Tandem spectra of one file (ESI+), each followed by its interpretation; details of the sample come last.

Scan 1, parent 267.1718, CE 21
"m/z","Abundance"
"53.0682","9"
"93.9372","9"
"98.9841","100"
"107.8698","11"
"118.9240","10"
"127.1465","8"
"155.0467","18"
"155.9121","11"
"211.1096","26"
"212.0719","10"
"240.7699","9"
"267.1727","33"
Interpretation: [M+H]+ of C12H27O4P, probably Tributyl phosphate, CCCCOP(=O)(OCCCC)OCCCC. This scan alone may not settle the call. RT = 191 s.
Candidates for C12H27O4P [M+H]+, with the chance of each: 71% Tributyl phosphate, CCCCOP(=O)(OCCCC)OCCCC; 12% Triisobutyl phosphate, CC(C)COP(=O)(OCC(C)C)OCC(C)C; 17% none of these
Peak formulas, by exact mass: 98.9841 H4O4P+ (loss of C12H24); 155.0467 C4H12O4P+ (loss of C8H16); 211.1096 C8H20O4P+ (*OP(=O)(OCCCC)OCCCC); 267.1727 precursor

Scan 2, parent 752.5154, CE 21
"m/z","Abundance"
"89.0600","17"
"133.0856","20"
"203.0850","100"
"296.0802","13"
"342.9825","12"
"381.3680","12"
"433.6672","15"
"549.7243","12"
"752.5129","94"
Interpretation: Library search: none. Formula: undetermined. RT = 185 s

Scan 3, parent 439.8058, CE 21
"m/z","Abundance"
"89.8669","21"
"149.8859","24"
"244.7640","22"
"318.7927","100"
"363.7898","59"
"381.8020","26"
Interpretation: Likely inorganic or metal-containing ion. The spectrum may be mixed. RT = 180 s

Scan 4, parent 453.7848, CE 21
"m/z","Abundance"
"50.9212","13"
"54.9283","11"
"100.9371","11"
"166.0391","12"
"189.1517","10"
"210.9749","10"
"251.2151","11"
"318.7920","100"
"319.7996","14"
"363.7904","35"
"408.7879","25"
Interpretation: Likely inorganic or metal-containing ion. The spectrum may be mixed. RT = 180 s

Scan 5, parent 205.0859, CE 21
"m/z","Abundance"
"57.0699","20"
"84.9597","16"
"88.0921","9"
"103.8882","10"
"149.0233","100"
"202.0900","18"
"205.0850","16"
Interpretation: Composition C12H13O3+; not identified further. RT = 186 s.
Candidates for C12H14O4 [M+H-H2O]+, with the chance of each: 30% Diethyl phthalate, CCOC(=O)c1ccccc1C(=O)OCC; 6% Monobutyl phthalate, CCCCOC(=O)c1ccccc1C(=O)O; 64% none of these
Peak formulas, by exact mass: 57.0699 C4H9+ (loss of C8H4O3); 149.0233 C8H5O3+ (loss of C4H8); 205.0850 precursor

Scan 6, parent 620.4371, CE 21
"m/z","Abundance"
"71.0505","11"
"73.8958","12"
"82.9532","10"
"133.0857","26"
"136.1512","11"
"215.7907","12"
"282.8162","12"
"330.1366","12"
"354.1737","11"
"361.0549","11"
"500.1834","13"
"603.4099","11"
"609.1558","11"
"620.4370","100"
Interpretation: Best ion formula, uncertain: C32H62NO10+. This scan alone may not settle the call. RT = 192 s

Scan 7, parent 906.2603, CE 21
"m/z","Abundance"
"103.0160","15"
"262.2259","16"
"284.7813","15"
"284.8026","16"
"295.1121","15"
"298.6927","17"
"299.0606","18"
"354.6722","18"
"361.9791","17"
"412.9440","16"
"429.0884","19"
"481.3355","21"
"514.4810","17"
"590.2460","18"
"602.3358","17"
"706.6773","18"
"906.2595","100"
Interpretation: Likely siloxane background ion. This scan alone may not settle the call. RT = 188 s

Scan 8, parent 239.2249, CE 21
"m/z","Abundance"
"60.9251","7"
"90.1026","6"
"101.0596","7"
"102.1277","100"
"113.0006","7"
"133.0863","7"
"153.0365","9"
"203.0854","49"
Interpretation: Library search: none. Formula: undetermined. RT = 189 s

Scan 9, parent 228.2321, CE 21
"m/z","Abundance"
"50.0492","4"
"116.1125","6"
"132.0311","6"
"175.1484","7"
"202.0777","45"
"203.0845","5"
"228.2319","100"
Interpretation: Best ion formula, uncertain: C14H30NO+. This scan alone may not settle the call. RT = 183 s

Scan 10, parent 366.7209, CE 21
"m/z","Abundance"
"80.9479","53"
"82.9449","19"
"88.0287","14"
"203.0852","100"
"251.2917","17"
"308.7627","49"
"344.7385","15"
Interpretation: Likely inorganic or metal-containing ion. This scan alone may not settle the call. RT = 186 s

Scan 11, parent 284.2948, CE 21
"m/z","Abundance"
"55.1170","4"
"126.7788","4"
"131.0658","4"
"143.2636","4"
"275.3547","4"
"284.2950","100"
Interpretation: Composition C18H38NO+; not identified further. This scan alone may not settle the call. RT = 184 s

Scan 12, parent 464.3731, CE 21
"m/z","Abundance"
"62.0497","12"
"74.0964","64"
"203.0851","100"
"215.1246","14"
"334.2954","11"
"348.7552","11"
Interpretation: Best ion formula, uncertain: C28H50NO4+. This scan alone may not settle the call. RT = 182 s

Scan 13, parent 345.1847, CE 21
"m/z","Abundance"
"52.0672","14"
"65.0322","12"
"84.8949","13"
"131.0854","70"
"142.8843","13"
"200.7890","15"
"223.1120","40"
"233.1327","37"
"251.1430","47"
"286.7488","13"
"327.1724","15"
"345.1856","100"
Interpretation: Best ion formula, uncertain: C24H25O2+. RT = 190 s.
Peak formulas, by exact mass: 131.0854 C10H11+; 223.1120 C16H15O+ (loss of C8H10O); 233.1327 C18H17+ (loss of C6H8O2); 251.1430 C18H19O+ (loss of C6H6O); 345.1856 precursor

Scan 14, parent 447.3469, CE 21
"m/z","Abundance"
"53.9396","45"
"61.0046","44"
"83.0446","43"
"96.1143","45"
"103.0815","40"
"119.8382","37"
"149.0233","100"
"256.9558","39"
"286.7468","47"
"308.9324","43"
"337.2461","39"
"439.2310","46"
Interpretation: Best ion formula, uncertain: C28H47O4+. Some main peaks are unassigned, so the spectrum may be mixed. RT = 184 s

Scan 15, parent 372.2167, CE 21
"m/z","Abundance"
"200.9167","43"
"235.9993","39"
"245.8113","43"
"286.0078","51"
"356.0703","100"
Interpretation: Best ion formula, uncertain: C22H30NO4+. Some main peaks are unassigned, so the spectrum may be mixed. RT = 192 s

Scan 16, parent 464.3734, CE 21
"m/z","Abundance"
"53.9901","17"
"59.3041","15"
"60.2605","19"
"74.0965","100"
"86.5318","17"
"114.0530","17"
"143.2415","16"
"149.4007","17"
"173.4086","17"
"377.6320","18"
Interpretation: Best ion formula, uncertain: C28H50NO4+. Some main peaks are unassigned, so the spectrum may be mixed. RT = 190 s

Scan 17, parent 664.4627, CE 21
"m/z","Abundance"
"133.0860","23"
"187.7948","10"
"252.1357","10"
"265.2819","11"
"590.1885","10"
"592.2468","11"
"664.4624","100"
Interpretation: Composition C34H66NO11+; not identified further. This scan alone may not settle the call. RT = 190 s

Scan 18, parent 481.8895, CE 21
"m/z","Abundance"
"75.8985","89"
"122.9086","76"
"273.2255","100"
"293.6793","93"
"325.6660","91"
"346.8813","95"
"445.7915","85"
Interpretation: Likely inorganic or metal-containing ion. RT = 180 s

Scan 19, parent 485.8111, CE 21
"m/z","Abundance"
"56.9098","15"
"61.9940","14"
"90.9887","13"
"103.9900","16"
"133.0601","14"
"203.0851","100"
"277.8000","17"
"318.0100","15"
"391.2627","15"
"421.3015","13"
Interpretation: Likely inorganic or metal-containing ion. This scan alone may not settle the call. RT = 182 s

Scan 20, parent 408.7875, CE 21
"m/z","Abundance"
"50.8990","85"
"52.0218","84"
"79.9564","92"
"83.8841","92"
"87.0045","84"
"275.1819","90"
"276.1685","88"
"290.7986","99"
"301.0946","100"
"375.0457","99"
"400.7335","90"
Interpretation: Likely inorganic or metal-containing ion. This scan alone may not settle the call. RT = 180 s

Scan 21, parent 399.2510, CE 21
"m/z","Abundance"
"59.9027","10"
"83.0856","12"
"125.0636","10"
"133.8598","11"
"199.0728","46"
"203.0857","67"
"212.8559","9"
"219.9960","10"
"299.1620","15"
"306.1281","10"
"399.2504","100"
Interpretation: Best ion formula, uncertain: C18H40O7P+. RT = 193 s

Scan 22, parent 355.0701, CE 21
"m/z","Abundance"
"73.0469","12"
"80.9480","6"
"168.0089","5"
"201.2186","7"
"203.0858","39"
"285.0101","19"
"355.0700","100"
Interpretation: Likely siloxane background ion. RT = 192 s

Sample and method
Organism: Homo sapiens; human cytomegalovirus
MS platform: Thermo Orbitrap Exploris 240
This injection: method: positive mode, reversed phase C18; strain: primary human foreskin fibroblasts (HFF); material: cultured primary fibroblast cells; time: 72 hours post infection; treatment: HCMV infection with vehicle (water); dna synthesis inhibtor: H20 Time
Dataset: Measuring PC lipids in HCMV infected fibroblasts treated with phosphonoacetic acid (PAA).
